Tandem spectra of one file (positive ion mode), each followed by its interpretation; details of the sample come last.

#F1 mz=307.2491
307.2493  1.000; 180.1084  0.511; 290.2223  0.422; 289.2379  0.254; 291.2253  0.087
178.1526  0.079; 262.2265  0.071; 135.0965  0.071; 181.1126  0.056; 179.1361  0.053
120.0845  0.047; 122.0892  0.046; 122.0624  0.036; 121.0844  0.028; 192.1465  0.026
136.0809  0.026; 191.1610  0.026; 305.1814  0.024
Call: Precursor loses NH3 to 290.2223, H2O to 289.2379, CH3NO to 262.2265. Fragments with one fitting formula: 121.0844 C5H13O3+. RT = 4.2 min

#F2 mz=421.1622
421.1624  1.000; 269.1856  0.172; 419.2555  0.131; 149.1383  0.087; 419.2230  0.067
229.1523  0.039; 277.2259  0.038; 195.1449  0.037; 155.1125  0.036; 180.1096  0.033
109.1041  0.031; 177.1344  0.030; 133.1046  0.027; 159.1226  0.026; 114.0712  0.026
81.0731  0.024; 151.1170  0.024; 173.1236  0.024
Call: Fragments with one fitting formula: 149.1383 C5H17N4O+. RT = 4.5 min

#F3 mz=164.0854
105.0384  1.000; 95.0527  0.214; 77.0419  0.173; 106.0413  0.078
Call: Candidate ion formulas, none certain: C5H14N3OS+ 0.29. RT = 4.5 min

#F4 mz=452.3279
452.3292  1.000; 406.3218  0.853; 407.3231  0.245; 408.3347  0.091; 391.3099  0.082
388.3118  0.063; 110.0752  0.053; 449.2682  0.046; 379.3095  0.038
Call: Precursor loses CO2 to 408.3347, CH2O2 to 406.3218. Candidate ion formulas, none certain: C28H42N3O2+ 0.68. The first would be C28H41N3O2 as [M+H]+. If C28H42N3O2+: assigned ions: 408.3347 C27H42N3+, 406.3218 C27H40N3+, 391.3099 C27H39N2+, 379.3095 C26H39N2+. RT = 4.7 min

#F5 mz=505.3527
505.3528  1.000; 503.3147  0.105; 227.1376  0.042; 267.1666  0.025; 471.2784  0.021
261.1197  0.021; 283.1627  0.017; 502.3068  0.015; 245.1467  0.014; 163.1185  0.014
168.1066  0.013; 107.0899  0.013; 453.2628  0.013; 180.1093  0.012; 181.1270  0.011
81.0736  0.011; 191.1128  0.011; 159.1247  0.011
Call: No annotation. RT = 4.9 min

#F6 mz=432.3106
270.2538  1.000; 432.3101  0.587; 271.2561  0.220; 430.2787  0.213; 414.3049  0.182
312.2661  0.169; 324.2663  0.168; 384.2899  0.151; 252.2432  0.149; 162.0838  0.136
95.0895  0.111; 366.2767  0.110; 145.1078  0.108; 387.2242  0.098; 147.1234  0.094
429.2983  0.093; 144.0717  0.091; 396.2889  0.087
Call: Fragments with one fitting formula: 147.1234 C5H15N4O+. RT = 5.0 min

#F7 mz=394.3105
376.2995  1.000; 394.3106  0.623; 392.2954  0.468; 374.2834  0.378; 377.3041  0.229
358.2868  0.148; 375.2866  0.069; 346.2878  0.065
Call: Precursor loses H2O to 376.2995, 2 H2O to 358.2868. Candidate ion formulas, none certain: C20H45NO4P+ 0.53; C22H40N3O3+ 0.46. The first would be C20H44NO4P as [M+H]+. RT = 5.0 min

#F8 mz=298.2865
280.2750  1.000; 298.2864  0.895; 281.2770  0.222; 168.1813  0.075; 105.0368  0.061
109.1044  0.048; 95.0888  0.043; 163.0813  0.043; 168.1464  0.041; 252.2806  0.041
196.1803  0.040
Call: Precursor loses H2O to 280.2750. Candidate ion formulas, none certain: C17H36N3O+ 0.34. RT = 5.1 min

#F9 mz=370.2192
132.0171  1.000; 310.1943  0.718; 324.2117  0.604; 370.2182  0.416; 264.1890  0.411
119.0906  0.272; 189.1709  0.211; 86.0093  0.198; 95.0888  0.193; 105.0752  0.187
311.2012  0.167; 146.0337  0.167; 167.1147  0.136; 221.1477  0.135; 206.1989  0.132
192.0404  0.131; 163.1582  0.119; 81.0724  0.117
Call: Precursor loses CH2O2 to 324.2117. RT = 5.2 min

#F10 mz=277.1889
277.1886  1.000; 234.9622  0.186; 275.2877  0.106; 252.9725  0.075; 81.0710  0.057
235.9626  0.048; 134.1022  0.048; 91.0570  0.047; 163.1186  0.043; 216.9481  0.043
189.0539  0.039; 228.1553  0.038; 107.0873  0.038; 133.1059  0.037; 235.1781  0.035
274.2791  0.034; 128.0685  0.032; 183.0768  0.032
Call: Precursor loses C2H2O to 235.1781. Fragments with one fitting formula: 107.0873 C8H11+, 81.0710 C6H9+. RT = 5.3 min

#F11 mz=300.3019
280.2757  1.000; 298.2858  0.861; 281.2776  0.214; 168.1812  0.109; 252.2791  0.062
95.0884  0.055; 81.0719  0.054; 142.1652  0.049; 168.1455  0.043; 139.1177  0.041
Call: Fragments with one fitting formula: 81.0719 C6H9+. Candidate ion formulas, none certain: C17H38N3O+ 0.15. RT = 5.3 min

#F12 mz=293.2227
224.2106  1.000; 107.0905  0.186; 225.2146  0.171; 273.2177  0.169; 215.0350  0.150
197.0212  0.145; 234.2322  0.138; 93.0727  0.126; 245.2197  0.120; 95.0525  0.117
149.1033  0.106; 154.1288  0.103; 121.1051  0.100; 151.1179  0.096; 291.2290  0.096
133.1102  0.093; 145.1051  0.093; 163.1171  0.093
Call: Precursor loses HF to 273.2177, CH4S to 245.2197. RT = 5.5 min

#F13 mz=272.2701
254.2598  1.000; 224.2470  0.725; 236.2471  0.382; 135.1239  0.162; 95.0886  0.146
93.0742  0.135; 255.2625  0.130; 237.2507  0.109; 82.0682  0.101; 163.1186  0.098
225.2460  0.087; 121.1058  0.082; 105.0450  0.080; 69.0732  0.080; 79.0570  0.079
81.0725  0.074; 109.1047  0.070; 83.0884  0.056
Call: Precursor loses H2O to 254.2598, 2 H2O to 236.2471. RT = 5.5 min

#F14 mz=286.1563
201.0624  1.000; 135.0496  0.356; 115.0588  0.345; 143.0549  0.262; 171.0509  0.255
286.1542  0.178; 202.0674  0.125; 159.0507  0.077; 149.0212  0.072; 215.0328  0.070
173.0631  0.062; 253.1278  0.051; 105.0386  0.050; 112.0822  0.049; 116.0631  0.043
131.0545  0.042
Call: C16H20N3O2+; most likely C16H19N3O2 as [M+H]+. No structure assigned. Much of the strong signal is not assigned to this ion. RT = 5.5 min

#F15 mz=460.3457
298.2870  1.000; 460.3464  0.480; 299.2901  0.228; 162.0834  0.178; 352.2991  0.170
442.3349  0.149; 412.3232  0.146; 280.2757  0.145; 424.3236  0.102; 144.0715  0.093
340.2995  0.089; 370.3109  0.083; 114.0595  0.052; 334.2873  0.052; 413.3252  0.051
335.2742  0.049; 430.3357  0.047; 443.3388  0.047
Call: Precursor loses H2O to 442.3349, 2 H2O to 424.3236. RT = 5.5 min

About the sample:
Organism or sample type: Homo sapiens
Mass spectrometer: impact
Method: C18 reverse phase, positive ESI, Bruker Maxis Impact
Extract: methanol-water (1:1)
Material: feces
Clinical group: type 1 diabetes
Data set: SEED Grants - - Fecal
